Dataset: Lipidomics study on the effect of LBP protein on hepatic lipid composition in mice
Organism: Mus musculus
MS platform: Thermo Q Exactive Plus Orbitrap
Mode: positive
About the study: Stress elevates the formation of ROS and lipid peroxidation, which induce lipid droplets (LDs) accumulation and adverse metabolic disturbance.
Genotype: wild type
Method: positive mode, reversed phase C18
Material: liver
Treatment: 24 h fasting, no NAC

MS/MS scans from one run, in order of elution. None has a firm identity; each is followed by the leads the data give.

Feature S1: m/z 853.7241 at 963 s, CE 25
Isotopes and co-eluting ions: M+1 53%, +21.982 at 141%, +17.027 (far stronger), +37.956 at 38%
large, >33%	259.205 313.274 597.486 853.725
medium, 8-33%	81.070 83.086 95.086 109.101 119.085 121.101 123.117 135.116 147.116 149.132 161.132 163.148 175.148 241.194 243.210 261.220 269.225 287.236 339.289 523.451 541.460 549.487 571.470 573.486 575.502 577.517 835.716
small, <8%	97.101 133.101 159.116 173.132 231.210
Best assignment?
Ion C55H97O6+, likely [M+H]+ of C55H96O6; structure open. Class: Glycerolipids. Confidence 0.84.
Peak formulas, by exact mass: 853.725 precursor; 835.716 C55H95O5+ (H2O lost); 597.486 C39H65O4+; 549.487 C35H65O4+; 541.460 C36H61O3+; 523.451 C36H59O2+; 339.289 C21H39O3+; 313.274 C19H37O3+; 259.205 C18H27O+; 243.210 C18H27+; 175.148 C13H19+; 173.132 C13H17+; 163.148 C12H19+; 161.132 C12H17+; 159.116 C12H15+; 149.132 C11H17+; 147.116 C11H15+; 135.116 C10H15+; 133.101 C10H13+; 123.117 C9H15+; 121.101 C9H13+; 119.085 C9H11+; 109.101 C8H13+; 97.101 C7H13+; 95.086 C7H11+; 83.086 C6H11+; 81.070 C6H9+

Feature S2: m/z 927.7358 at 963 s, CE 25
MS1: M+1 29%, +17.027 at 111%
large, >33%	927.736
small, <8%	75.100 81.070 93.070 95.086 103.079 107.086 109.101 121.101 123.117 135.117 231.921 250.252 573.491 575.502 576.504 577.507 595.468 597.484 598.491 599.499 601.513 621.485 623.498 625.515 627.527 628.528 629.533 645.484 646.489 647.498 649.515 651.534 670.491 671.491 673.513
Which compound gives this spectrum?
Small ions: 135.117 C10H15+, 123.117 C9H15+, 121.101 C9H13+, 109.101 C8H13+, 107.086 C8H11+, 95.086 C7H11+, 93.070 C7H9+, 81.070 C6H9+.

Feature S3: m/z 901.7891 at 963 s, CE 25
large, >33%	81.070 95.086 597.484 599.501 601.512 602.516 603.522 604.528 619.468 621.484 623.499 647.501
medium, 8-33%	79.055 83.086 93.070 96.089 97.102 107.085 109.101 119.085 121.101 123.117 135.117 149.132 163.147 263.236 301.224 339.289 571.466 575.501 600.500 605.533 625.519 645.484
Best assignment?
Small ions: 149.132 C11H17+, 135.117 C10H15+, 123.117 C9H15+, 121.101 C9H13+, 119.085 C9H11+, 109.101 C8H13+, 107.085 C8H11+, 97.102 C7H13+, 95.086 C7H11+, 93.070 C7H9+, 83.086 C6H11+, 81.070 C6H9+, 79.055 C6H7+. The spectrum may be mixed.

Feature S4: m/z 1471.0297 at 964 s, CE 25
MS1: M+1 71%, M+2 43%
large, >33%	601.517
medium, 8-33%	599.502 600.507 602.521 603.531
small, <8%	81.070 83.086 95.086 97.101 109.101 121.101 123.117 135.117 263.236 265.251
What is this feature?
Composition C81H150NO17P2+; not identified further. Much of the strong signal is not assigned to this ion.

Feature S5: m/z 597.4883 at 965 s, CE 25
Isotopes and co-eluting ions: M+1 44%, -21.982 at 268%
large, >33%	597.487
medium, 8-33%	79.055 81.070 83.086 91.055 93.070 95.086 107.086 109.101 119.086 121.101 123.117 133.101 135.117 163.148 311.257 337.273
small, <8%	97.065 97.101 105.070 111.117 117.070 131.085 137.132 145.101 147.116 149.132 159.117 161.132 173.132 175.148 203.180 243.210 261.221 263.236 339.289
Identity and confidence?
Best ion formula, uncertain: C39H65O4+.
Peak formulas, by exact mass: 597.487 precursor; 339.289 C21H39O3+; 263.236 C18H31O+; 261.221 C18H29O+; 203.180 C15H23+; 175.148 C13H19+; 173.132 C13H17+; 163.148 C12H19+; 161.132 C12H17+; 159.117 C12H15+; 149.132 C11H17+; 147.116 C11H15+; 145.101 C11H13+; 137.132 C10H17+; 135.117 C10H15+; 133.101 C10H13+; 131.085 C10H11+; 123.117 C9H15+; 121.101 C9H13+; 119.086 C9H11+; 117.070 C9H9+; 111.117 C8H15+; 109.101 C8H13+; 107.086 C8H11+; 105.070 C8H9+; 97.101 C7H13+; 97.065 C6H9O+; 95.086 C7H11+; 93.070 C7H9+; 91.055 C7H7+; 83.086 C6H11+; 81.070 C6H9+; 79.055 C6H7+

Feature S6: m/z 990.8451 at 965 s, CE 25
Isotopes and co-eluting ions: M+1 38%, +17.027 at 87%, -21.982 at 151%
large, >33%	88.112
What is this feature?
Best ion formula, uncertain: C64H112NO6+. Class: Glycerolipids. A better scan would help confirm this. Confidence 0.82.

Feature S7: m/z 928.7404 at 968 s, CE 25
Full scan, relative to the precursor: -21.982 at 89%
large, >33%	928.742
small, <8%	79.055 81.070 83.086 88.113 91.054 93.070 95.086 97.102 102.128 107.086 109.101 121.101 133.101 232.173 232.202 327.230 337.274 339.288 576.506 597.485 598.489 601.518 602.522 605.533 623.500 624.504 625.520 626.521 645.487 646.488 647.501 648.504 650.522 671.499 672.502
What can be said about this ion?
Best ion formula, uncertain: C59H100NaO6+. What was isolated is the M+1 isotope of that ion.

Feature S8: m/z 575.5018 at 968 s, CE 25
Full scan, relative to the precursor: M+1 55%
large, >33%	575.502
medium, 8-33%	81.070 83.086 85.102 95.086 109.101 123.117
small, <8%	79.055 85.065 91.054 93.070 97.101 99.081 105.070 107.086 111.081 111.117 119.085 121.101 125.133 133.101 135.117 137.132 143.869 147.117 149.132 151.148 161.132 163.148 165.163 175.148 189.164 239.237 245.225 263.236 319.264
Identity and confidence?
Best ion formula, uncertain: C37H67O4+. This spectrum alone may not be enough to confirm it. Confidence 0.65.
Peak formulas, by exact mass: 575.502 precursor; 263.236 C18H31O+; 239.237 C16H31O+; 175.148 C13H19+; 165.163 C12H21+; 163.148 C12H19+; 161.132 C12H17+; 151.148 C11H19+; 149.132 C11H17+; 147.117 C11H15+; 137.132 C10H17+; 135.117 C10H15+; 133.101 C10H13+; 125.133 C9H17+; 123.117 C9H15+; 121.101 C9H13+; 119.085 C9H11+; 111.117 C8H15+; 109.101 C8H13+; 107.086 C8H11+; 105.070 C8H9+; 99.081 C6H11O+; 97.101 C7H13+; 95.086 C7H11+; 93.070 C7H9+; 91.054 C7H7+; 85.102 C6H13+; 83.086 C6H11+; 81.070 C6H9+; 79.055 C6H7+

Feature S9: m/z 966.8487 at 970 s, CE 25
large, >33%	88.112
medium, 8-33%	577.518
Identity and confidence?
Best ion formula, uncertain: C62H112NO6+. A better scan would help confirm this. Confidence 0.79.
Peak formulas, by exact mass: 577.518 C37H69O4+

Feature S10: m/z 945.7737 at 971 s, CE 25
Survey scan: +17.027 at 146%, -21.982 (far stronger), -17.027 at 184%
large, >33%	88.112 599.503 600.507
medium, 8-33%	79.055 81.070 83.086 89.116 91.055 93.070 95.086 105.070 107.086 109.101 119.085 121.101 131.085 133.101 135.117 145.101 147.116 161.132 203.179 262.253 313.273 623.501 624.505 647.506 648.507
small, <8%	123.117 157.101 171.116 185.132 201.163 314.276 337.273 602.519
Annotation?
Composition C61H102NO6+; not identified further. Class: Glycerolipids. What was isolated is the M+1 isotope of that ion. Confidence 0.97.

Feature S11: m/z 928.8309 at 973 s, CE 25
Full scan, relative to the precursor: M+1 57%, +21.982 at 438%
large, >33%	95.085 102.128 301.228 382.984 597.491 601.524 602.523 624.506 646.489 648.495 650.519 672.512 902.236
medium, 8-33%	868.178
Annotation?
Composition C59H110NO6+; not identified further.

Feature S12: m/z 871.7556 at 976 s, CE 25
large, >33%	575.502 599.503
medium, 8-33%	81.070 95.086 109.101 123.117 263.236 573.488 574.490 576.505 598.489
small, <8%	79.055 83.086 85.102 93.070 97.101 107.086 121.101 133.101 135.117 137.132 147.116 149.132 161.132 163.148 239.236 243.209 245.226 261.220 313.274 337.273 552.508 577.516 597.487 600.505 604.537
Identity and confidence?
Best ion formula, uncertain: C55H100NO6+.

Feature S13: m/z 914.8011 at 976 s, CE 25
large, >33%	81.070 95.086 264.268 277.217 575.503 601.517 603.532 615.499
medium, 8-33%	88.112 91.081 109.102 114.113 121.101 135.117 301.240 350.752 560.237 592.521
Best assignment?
Small ions: 135.117 C10H15+, 121.101 C9H13+, 109.102 C8H13+, 95.086 C7H11+, 88.112 C5H14N+, 81.070 C6H9+.

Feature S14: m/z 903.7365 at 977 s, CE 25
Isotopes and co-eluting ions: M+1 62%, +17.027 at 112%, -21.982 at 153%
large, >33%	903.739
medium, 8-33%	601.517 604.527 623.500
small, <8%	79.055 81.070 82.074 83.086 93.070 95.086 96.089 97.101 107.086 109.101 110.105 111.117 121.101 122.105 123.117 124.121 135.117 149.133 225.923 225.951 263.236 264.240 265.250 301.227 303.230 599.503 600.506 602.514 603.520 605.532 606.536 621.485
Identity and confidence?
Best ion formula, uncertain: C57H100NaO6+.
Peak formulas, by exact mass: 903.739 precursor; 623.500 C39H68NaO4+; 621.485 C39H66NaO4+; 605.532 C42H69O2+; 601.517 C37H70NaO4+; 303.230 C18H32NaO2+; 265.250 C16H34NaO+; 263.236 C18H31O+; 149.133 C11H17+; 135.117 C10H15+; 123.117 C9H15+; 121.101 C9H13+; 111.117 C8H15+; 109.101 C8H13+; 107.086 C8H11+; 97.101 C7H13+; 95.086 C7H11+; 93.070 C7H9+; 83.086 C6H11+; 81.070 C6H9+; 79.055 C6H7+

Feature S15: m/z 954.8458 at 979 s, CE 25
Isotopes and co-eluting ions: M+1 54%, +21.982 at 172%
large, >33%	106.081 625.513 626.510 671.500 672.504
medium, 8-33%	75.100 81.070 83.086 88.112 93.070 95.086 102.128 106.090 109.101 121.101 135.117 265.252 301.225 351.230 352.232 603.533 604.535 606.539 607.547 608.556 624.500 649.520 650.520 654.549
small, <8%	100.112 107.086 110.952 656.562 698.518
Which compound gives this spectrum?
Best ion formula, uncertain: C61H112NO6+. A better scan would help confirm this.
